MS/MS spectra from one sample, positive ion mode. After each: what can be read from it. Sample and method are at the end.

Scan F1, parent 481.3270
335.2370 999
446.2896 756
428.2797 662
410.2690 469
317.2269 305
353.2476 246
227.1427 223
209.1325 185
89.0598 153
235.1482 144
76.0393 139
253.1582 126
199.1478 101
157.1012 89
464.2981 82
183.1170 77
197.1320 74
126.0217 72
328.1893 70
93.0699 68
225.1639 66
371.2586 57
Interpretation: [M+NH4]+ of C26H41NO6; best candidate, uncertain: 7-oxo-glycodeoxycholate, CC(CCC(=O)NCC(=O)O)C1CCC2C3C(=O)CC4CC(O)CCC4(C)C3CC(O)C12C. Confidence 0.59. Elutes at 3.0 min.
Possible structures for C26H41NO6 [M+NH4]+ (probability): 7-oxo-glycodeoxycholate, CC(CCC(=O)NCC(=O)O)C1CCC2C3C(=O)CC4CC(O)CCC4(C)C3CC(O)C12C (0.59); none of these (0.41)
Assigned peaks: 76.0393 = C2H6NO2+; 93.0699 = C7H9+; 157.1012 = C12H13+; 183.1170 = C14H15+; 197.1320 = C15H17+; 199.1478 = C15H19+; 209.1325 = C16H17+; 225.1639 = C17H21+; 227.1427 = C16H19O+; 235.1482 = C18H19+; 253.1582 = C18H21O+; 317.2269 = C24H29+ (loss of C2H16N2O6); 335.2370 = C24H31O+ (loss of C2H14N2O5); 353.2476 = C24H33O2+ (loss of C2H12N2O4); 371.2586 = C24H35O3+ (loss of C2H10N2O3); 410.2690 = C26H36NO3+ (loss of H9NO3); 428.2797 = C26H38NO4+ (loss of 2 H2O + NH3); 446.2896 = C26H40NO5+ (loss of H2O + NH3); 464.2981 = C26H42NO6+ (loss of NH3)

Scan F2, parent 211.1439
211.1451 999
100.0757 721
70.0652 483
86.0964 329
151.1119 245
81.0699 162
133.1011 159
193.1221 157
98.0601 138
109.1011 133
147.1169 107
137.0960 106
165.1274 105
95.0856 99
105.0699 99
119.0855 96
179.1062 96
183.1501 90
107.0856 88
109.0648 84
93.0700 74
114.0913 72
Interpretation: Tentatively Cyclo(proline-leucine), CC(C)CC1NC(=O)C2CCCN2C1=O or a related isomer (C11H18N2O2, [M+H]+). Confidence 0.60. Elutes at 3.0 min.
Possible structures for C11H18N2O2 [M+H]+ (probability): Cyclo(proline-leucine), CC(C)CC1NC(=O)C2CCCN2C1=O (0.18); none of these (0.82)
Assigned peaks: 70.0652 = C4H8N+ (loss of C7H11NO2); 81.0699 = C6H9+ (loss of C5H10N2O2); 86.0964 = C5H12N+ (loss of C6H7NO2); 93.0700 = C7H9+ (loss of C4H10N2O2); 95.0856 = C7H11+ (loss of C4H8N2O2); 98.0601 = C5H8NO+ (loss of C6H11NO); 100.0757 = C5H10NO+ (loss of C6H9NO); 105.0699 = C8H9+ (loss of C3H10N2O2); 107.0856 = C8H11+ (loss of C3H8N2O2); 109.0648 = C7H9O+ (loss of C4H10N2O); 109.1011 = C8H13+ (loss of C3H6N2O2); 114.0913 = C6H12NO+ (loss of C5H7NO); 119.0855 = C9H11+ (loss of C2H8N2O2); 133.1011 = C10H13+ (loss of CH6N2O2); 137.0960 = C9H13O+ (loss of C2H6N2O); 151.1119 = C10H15O+ (loss of CH4N2O); 183.1501 = C10H19N2O+ (loss of CO); 211.1451 = precursor

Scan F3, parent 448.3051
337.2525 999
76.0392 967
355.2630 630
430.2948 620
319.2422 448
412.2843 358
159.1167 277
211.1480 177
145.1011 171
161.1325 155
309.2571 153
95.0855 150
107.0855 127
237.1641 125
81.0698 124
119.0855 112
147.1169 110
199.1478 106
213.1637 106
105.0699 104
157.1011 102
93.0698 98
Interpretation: C26H42NO5+; most likely C26H41NO5 as [M+H]+. No structure assigned. Likely class: Steroids and steroid derivatives. This scan alone may not settle the call. Confidence 0.88. Elutes at 3.2 min.
Possible structures for C26H41NO5 [M+H]+ (probability): CC(CCC(=O)NCC(=O)O)C1CCC2C3CCC4CC(O)CCC4(C)C3CC(=O)C12C (in silico) (0.11); none of these (0.89)
Assigned peaks: 76.0392 = C2H6NO2+; 81.0698 = C6H9+; 93.0698 = C7H9+; 95.0855 = C7H11+; 105.0699 = C8H9+; 107.0855 = C8H11+; 119.0855 = C9H11+; 145.1011 = C11H13+; 147.1169 = C11H15+; 157.1011 = C12H13+; 159.1167 = C12H15+; 161.1325 = C12H17+; 199.1478 = C15H19+; 211.1480 = C16H19+; 213.1637 = C16H21+; 237.1641 = C18H21+; 309.2571 = C23H33+ (loss of C3H9NO5); 319.2422 = C24H31+ (loss of C2H11NO5); 337.2525 = C24H33O+ (loss of C2H9NO4); 355.2630 = C24H35O2+ (loss of C2H7NO3); 412.2843 = C26H38NO3+ (loss of 2 H2O); 430.2948 = C26H40NO4+ (loss of H2O)

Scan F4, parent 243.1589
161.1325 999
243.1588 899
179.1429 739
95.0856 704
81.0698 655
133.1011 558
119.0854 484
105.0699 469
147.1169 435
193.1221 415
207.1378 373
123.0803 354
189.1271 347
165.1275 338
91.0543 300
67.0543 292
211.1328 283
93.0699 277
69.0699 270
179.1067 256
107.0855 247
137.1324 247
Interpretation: C13H23O4+; most likely C13H22O4 as [M+H]+. No structure assigned. Likely class: Fatty Acyls. Confidence 0.93. Elutes at 3.2 min.
Assigned peaks: 67.0543 = C5H7+ (loss of C8H16O4); 69.0699 = C5H9+ (loss of C8H14O4); 81.0698 = C6H9+ (loss of C7H14O4); 91.0543 = C7H7+ (loss of C6H16O4); 93.0699 = C7H9+ (loss of C6H14O4); 95.0856 = C7H11+ (loss of C6H12O4); 105.0699 = C8H9+ (loss of C5H14O4); 107.0855 = C8H11+ (loss of C5H12O4); 119.0854 = C9H11+ (loss of C4H12O4); 123.0803 = C8H11O+ (loss of C5H12O3); 133.1011 = C10H13+ (loss of C3H10O4); 137.1324 = C10H17+ (loss of C3H6O4); 147.1169 = C11H15+ (loss of C2H8O4); 161.1325 = C12H17+ (loss of CH6O4); 165.1275 = C11H17O+ (loss of C2H6O3); 179.1067 = C11H15O2+ (loss of C2H8O2); 179.1429 = C12H19O+ (loss of CH2O2 + H2O); 189.1271 = C13H17O+ (loss of 3 H2O); 193.1221 = C12H17O2+ (loss of CH6O2); 207.1378 = C13H19O2+ (loss of 2 H2O); 211.1328 = C12H19O3+ (loss of CH4O); 243.1588 = precursor

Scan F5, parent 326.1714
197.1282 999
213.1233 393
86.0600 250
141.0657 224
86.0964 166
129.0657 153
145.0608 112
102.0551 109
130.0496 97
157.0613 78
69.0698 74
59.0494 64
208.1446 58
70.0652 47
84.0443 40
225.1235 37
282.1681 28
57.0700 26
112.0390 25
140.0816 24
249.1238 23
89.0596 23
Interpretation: Tentative composition C15H24N3O5+. Likely class: Carboxylic acids and derivatives. Confidence 0.76. Elutes at 2.9 min.
Assigned peaks: 59.0494 = C3H7O+; 69.0698 = C5H9+; 70.0652 = C4H8N+; 84.0443 = C4H6NO+; 86.0600 = C4H8NO+; 86.0964 = C5H12N+; 102.0551 = C4H8NO2+; 129.0657 = C5H9N2O2+ (loss of C10H15NO3); 130.0496 = C5H8NO3+ (loss of C10H16N2O2); 141.0657 = C6H9N2O2+ (loss of C9H15NO3); 145.0608 = C5H9N2O3+ (loss of C10H15NO2); 157.0613 = C6H9N2O3+ (loss of C9H15NO2); 197.1282 = C10H17N2O2+ (loss of C5H7NO3); 208.1446 = C11H18N3O+ (loss of C4H6O4); 213.1233 = C10H17N2O3+ (loss of C5H7NO2)

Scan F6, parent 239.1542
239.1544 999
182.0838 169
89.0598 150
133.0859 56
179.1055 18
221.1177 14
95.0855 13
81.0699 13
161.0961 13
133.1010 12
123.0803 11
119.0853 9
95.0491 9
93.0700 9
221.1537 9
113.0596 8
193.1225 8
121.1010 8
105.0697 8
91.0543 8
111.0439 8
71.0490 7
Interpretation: Tentative composition C16H19N2+. Elutes at 3.0 min.

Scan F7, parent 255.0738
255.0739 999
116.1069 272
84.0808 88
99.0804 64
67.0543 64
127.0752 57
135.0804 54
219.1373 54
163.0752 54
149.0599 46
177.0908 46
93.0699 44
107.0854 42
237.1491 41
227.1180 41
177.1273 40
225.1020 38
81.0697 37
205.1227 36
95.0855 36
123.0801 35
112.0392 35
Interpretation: Composition C12H12N2NaO3+; not identified further. Another ion of the same compound would help confirm this. Elutes at 2.9 min.

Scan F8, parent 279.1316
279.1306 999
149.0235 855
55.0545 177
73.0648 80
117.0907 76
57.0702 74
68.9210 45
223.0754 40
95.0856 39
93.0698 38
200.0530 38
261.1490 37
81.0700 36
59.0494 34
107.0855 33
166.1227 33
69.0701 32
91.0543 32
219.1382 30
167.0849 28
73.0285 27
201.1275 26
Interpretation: Tentative composition C12H20N2NaO4+. Another ion of the same compound would help confirm this. Confidence 0.90. Elutes at 3.0 min.
Assigned peaks: 55.0545 = C4H7+; 57.0702 = C4H9+; 73.0648 = C4H9O+; 81.0700 = C6H9+ (loss of C6H11N2NaO4); 93.0698 = C7H9+ (loss of C5H11N2NaO4); 95.0856 = C7H11+ (loss of C5H9N2NaO4); 117.0907 = C6H13O2+ (loss of C6H7N2NaO2); 149.0235 = C8H5O3+ (loss of C4H15N2NaO); 279.1306 = precursor

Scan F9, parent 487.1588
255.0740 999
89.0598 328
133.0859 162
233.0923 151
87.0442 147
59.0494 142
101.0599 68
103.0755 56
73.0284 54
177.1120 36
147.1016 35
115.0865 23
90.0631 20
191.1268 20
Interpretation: Likely nalidixic acid, CCn1cc(C(=O)O)c(=O)c2ccc(C)nc21 (C12H12N2O3, [2M+Na]+). Another ion of the same compound would help confirm this. Confidence 0.87. Elutes at 3.1 min.
Assigned peaks: 59.0494 = C3H7O+; 73.0284 = C3H5O2+; 87.0442 = C4H7O2+; 101.0599 = C5H9O2+; 103.0755 = C5H11O2+

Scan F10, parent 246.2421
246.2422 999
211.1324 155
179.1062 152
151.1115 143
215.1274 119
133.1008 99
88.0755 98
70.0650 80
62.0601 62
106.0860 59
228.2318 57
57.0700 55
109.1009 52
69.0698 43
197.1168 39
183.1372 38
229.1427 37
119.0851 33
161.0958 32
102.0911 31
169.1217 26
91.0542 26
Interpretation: Tentative composition C14H32NO2+. This scan alone may not settle the call. Elutes at 3.2 min.

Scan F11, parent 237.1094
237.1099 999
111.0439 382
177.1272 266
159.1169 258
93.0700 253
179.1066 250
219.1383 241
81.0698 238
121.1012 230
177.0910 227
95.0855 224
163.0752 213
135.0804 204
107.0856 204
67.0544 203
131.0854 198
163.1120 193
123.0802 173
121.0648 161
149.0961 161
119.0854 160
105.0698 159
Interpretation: Tentative composition C11H18NaO4+. Confidence 0.59. Elutes at 3.1 min.
Assigned peaks: 67.0544 = C5H7+ (loss of C6H11NaO4); 81.0698 = C6H9+ (loss of C5H9NaO4); 93.0700 = C7H9+ (loss of C4H9NaO4); 95.0855 = C7H11+ (loss of C4H7NaO4); 105.0698 = C8H9+ (loss of C3H9NaO4); 107.0856 = C8H11+ (loss of C3H7NaO4); 111.0439 = C6H7O2+ (loss of C5H11NaO2); 119.0854 = C9H11+ (loss of C2H7NaO4); 121.0648 = C8H9O+ (loss of C3H9NaO3); 121.1012 = C9H13+ (loss of C2H5NaO4); 123.0802 = C8H11O+ (loss of C3H7NaO3); 131.0854 = C10H11+ (loss of CH7NaO4); 135.0804 = C9H11O+ (loss of C2H7NaO3); 149.0961 = C10H13O+ (loss of CH5NaO3); 163.0752 = C10H11O2+ (loss of CH7NaO2); 163.1120 = C11H15O+ (loss of H3NaO3); 177.0910 = C11H13O2+ (loss of H5NaO2); 179.1066 = C11H15O2+ (loss of H3NaO2); 237.1099 = precursor

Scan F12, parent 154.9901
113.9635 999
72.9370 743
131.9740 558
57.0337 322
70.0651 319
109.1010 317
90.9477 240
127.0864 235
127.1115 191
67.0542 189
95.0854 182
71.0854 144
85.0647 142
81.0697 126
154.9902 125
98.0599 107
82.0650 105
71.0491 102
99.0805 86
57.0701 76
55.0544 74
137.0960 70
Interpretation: Reads as iron adduct ion (FeC4H7N2O+). Confidence 0.96. Elutes at 3.2 min.

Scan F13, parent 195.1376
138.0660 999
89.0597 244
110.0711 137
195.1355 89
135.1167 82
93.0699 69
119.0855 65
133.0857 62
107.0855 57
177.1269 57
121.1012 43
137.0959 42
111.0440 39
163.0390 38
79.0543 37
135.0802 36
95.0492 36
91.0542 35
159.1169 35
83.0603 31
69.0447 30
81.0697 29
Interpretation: C12H19O2+; most likely C12H18O2 as [M+H]+. No structure assigned. Elutes at 3.1 min.

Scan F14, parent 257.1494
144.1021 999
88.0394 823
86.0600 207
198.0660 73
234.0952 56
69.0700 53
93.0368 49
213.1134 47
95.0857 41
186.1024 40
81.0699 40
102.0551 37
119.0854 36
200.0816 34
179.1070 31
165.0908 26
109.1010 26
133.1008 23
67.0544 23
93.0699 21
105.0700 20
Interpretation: Tentative composition C12H21N2O4+. Confidence 0.51. Elutes at 3.0 min.
Assigned peaks: 69.0700 = C5H9+ (loss of C7H12N2O4); 86.0600 = C4H8NO+ (loss of C8H13NO3); 88.0394 = C3H6NO2+ (loss of C9H15NO2); 95.0857 = C7H11+ (loss of C5H10N2O4); 144.1021 = C7H14NO2+ (loss of C5H7NO2); 213.1134 = C11H17O4+ (loss of CH4N2)

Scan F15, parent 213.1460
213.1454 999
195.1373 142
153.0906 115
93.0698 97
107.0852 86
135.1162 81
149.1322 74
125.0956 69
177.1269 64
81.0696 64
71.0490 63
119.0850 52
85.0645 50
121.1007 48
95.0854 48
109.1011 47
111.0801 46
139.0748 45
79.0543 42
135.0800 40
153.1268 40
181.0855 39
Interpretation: Low-mass fragments fit 135.1162 C10H15+. Elutes at 3.2 min.

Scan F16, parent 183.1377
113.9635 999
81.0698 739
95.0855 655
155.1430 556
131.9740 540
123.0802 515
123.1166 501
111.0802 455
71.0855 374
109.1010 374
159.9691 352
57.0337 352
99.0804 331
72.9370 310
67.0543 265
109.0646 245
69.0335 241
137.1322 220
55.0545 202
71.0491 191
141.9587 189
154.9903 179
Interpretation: C11H19O2+; most likely C11H18O2 as [M+H]+. No structure assigned. Confidence 0.72. Elutes at 3.2 min.
Assigned peaks: 55.0545 = C4H7+ (loss of C7H12O2); 57.0337 = C3H5O+ (loss of C8H14O); 67.0543 = C5H7+ (loss of C6H12O2); 69.0335 = C4H5O+ (loss of C7H14O); 71.0491 = C4H7O+ (loss of C7H12O); 71.0855 = C5H11+ (loss of C6H8O2); 81.0698 = C6H9+ (loss of C5H10O2); 95.0855 = C7H11+ (loss of C4H8O2); 99.0804 = C6H11O+ (loss of C5H8O); 109.0646 = C7H9O+ (loss of C4H10O); 109.1010 = C8H13+ (loss of C3H6O2); 111.0802 = C7H11O+ (loss of C4H8O); 123.0802 = C8H11O+ (loss of C3H8O); 123.1166 = C9H15+ (loss of C2H4O2); 137.1322 = C10H17+ (loss of CH2O2); 155.1430 = C10H19O+ (loss of CO)

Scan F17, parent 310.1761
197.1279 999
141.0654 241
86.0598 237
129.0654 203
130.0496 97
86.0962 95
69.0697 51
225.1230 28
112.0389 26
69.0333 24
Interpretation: Tentative composition C15H24N3O4+. Likely class: Carboxylic acids and derivatives. Confidence 0.73. Elutes at 3.1 min.
Assigned peaks: 69.0697 = C5H9+; 86.0598 = C4H8NO+; 86.0962 = C5H12N+; 129.0654 = C5H9N2O2+ (loss of C10H15NO2); 130.0496 = C5H8NO3+ (loss of C10H16N2O); 141.0654 = C6H9N2O2+ (loss of C9H15NO2); 197.1279 = C10H17N2O2+ (loss of C5H7NO2)

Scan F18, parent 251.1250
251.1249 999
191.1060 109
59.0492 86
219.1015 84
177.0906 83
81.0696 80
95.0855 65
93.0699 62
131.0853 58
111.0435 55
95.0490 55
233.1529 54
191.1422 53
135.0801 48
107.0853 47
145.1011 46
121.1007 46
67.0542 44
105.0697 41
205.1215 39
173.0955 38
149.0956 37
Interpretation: C12H20NaO4+; most likely C12H20O4 as [M+Na]+. No structure assigned. Confidence 0.87. Elutes at 3.1 min.
Assigned peaks: 59.0492 = C3H7O+ (loss of C9H13NaO3); 67.0542 = C5H7+ (loss of C7H13NaO4); 81.0696 = C6H9+ (loss of C6H11NaO4); 93.0699 = C7H9+ (loss of C5H11NaO4); 95.0490 = C6H7O+ (loss of C6H13NaO3); 95.0855 = C7H11+ (loss of C5H9NaO4); 105.0697 = C8H9+ (loss of C4H11NaO4); 107.0853 = C8H11+ (loss of C4H9NaO4); 111.0435 = C6H7O2+ (loss of C6H13NaO2); 121.1007 = C9H13+ (loss of C3H7NaO4); 131.0853 = C10H11+ (loss of C2H9NaO4); 135.0801 = C9H11O+ (loss of C3H9NaO3); 145.1011 = C11H13+ (loss of CH7NaO4); 149.0956 = C10H13O+ (loss of C2H7NaO3); 173.0955 = C12H13O+ (loss of H7NaO3); 177.0906 = C11H13O2+ (loss of CH7NaO2); 191.1060 = C12H15O2+ (loss of H5NaO2); 251.1249 = precursor

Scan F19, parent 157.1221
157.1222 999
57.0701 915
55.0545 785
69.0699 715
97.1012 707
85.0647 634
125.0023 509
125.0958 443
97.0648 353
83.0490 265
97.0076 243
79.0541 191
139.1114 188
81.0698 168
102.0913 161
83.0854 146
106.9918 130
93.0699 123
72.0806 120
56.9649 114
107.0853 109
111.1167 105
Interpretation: C9H17O2+; most likely C9H16O2 as [M+H]+. No structure assigned. Confidence 0.85. Elutes at 3.2 min.
Assigned peaks: 55.0545 = C4H7+ (loss of C5H10O2); 57.0701 = C4H9+ (loss of C5H8O2); 69.0699 = C5H9+ (loss of C4H8O2); 79.0541 = C6H7+ (loss of C3H10O2); 81.0698 = C6H9+ (loss of C3H8O2); 83.0490 = C5H7O+ (loss of C4H10O); 83.0854 = C6H11+ (loss of C3H6O2); 85.0647 = C5H9O+ (loss of C4H8O); 93.0699 = C7H9+ (loss of C2H8O2); 97.0648 = C6H9O+ (loss of C3H8O); 97.1012 = C7H13+ (loss of C2H4O2); 107.0853 = C8H11+ (loss of CH6O2); 111.1167 = C8H15+ (loss of CH2O2); 125.0958 = C8H13O+ (loss of CH4O); 139.1114 = C9H15O+ (loss of H2O); 157.1222 = precursor

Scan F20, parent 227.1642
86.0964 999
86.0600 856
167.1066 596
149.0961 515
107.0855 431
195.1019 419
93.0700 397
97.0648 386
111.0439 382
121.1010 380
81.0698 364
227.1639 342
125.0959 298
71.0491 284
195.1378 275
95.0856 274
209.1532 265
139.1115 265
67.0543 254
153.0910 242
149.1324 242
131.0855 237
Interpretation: Mass differences fit H2O to 209.1532, CH4O to 195.1378. Low-mass fragments fit 149.1324 C11H17+, 121.1010 C9H13+, 107.0855 C8H11+, 95.0856 C7H11+, 93.0700 C7H9+, 81.0698 C6H9+, 67.0543 C5H7+. Elutes at 3.1 min.

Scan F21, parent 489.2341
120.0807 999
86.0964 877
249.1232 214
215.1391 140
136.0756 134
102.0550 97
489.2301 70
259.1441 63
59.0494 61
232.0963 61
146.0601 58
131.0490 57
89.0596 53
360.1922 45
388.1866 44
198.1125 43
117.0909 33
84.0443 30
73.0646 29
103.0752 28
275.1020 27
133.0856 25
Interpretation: Tentative composition C24H33N4O7+. Confidence 0.63. Elutes at 2.9 min.
Assigned peaks: 59.0494 = C3H7O+; 86.0964 = C5H12N+; 102.0550 = C4H8NO2+; 120.0807 = C8H10N+; 131.0490 = C9H7O+; 136.0756 = C8H10NO+; 146.0601 = C9H8NO+; 198.1125 = C10H16NO3+; 215.1391 = C10H19N2O3+; 232.0963 = C13H14NO3+; 249.1232 = C13H17N2O3+; 259.1441 = C15H19N2O2+; 360.1922 = C19H26N3O4+ (loss of C5H7NO3); 388.1866 = C20H26N3O5+ (loss of C4H7NO2); 489.2301 = precursor

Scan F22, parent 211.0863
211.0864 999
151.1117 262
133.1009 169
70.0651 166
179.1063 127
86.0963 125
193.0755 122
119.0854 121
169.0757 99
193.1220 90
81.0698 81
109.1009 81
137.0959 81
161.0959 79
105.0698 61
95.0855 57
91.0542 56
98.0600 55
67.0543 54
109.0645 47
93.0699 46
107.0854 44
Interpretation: Composition C13H11N2O+; not identified further. Elutes at 3.2 min.

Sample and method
Source given for the study: community of bacterial strains
Instrument: Q Exactive Plus
This injection: setting: sponge outer cup; medium: marine broth; method: Q Exactive Plus, C18, positive mode; material: bacterial culture ethyl acetate extract; extract: ethyl acetate
Project: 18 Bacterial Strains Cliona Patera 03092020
